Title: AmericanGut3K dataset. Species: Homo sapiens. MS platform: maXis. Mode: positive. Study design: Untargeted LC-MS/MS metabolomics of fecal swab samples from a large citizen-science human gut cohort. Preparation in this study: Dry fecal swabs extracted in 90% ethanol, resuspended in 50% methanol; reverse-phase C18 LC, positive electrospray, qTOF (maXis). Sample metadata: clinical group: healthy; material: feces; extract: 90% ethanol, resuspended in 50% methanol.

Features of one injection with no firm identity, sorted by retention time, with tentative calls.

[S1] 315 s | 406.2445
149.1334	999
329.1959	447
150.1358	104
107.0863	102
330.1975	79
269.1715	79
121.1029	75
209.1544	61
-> Ion formula probably C19H36NO8+. A better scan would help confirm this.

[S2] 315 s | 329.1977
149.1326	999	C11H17+
107.0869	130
93.0693	116	C7H9+
150.1418	83
329.1935	80	C17H29O6+ precursor
167.1429	78	C11H19O+
121.0659	65
108.0878	53
211.1354	43
83.0913	40
-> Likely formula C17H28O6 ([M+H]+, ion C17H29O6+). A better scan would help confirm this. Confidence 0.81.

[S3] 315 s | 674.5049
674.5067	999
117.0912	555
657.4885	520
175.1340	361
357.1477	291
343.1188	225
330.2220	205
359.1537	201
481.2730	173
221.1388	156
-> Ion formula C33H72NO12+; adduct and structure open. A better scan would help confirm this.

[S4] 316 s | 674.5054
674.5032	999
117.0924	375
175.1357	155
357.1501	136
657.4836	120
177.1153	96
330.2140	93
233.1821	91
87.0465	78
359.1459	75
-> Ion formula C33H72NO12+; adduct and structure open. A better scan would help confirm this.

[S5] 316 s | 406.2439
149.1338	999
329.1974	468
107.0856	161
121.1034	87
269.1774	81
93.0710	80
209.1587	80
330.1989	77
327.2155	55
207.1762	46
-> Ion formula probably C19H36NO8+. A better scan would help confirm this.

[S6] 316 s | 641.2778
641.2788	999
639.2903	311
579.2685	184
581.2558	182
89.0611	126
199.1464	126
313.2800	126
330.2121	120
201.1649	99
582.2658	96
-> Mass differences fit C2H4O2 to 581.2558.

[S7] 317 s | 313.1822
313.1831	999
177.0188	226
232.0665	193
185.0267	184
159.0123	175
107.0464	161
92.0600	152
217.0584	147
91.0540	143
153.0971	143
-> Ion formula probably C17H29O3S+. A better scan would help confirm this. Some main peaks are unassigned, so the spectrum may be mixed.

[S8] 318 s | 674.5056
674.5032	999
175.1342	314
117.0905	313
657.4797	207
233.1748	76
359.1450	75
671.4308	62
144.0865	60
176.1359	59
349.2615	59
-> Ion formula C33H72NO12+; adduct and structure open. A better scan would help confirm this.

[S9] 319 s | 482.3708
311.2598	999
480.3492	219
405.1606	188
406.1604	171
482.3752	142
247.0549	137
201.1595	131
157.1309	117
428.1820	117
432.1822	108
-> Ion formula probably C24H52NO8+. A better scan would help confirm this. Some main peaks are unassigned, so the spectrum may be mixed.

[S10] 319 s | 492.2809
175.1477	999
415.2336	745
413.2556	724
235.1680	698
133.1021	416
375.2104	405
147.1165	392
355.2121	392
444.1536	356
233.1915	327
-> Ion formula probably C23H42NO10+. A better scan would help confirm this.

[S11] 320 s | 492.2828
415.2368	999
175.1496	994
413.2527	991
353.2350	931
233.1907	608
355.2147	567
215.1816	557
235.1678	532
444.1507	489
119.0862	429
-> Ion formula probably C23H42NO10+. A better scan would help confirm this.

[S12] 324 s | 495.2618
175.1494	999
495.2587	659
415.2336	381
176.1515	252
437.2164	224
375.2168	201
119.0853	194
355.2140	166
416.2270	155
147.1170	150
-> Small ions: 147.1170 C11H15+, 119.0853 C9H11+.

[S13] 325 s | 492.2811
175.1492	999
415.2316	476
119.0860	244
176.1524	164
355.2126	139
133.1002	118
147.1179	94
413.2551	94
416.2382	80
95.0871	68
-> Ion formula C23H42NO10+; adduct and structure open. A better scan would help confirm this.

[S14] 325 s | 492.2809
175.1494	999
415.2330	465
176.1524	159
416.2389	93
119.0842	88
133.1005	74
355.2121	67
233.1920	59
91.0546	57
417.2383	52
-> Ion formula C23H42NO10+; adduct and structure open. A better scan would help confirm this.

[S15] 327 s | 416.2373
175.1487	999	C13H19+
176.1524	264
416.2392	216	C23H34N3O2S+ precursor
133.1027	190
193.1577	151	C13H21O+
119.0858	94	C9H11+
83.0846	66	C6H11+
355.2068	65
179.1432	61	C12H19O+
235.1679	54	C15H23O2+
-> Likely formula C23H33N3O2S ([M+H]+, ion C23H34N3O2S+). Confidence 0.72.
Candidates for C23H33N3O2S [M+H]+, with the chance of each: Cc1cc(C(C)(C)C)cc(C)c1CN1CCN(c2ccc(S(N)(=O)=O)cc2)CC1: 0.53 | none of these: 0.47
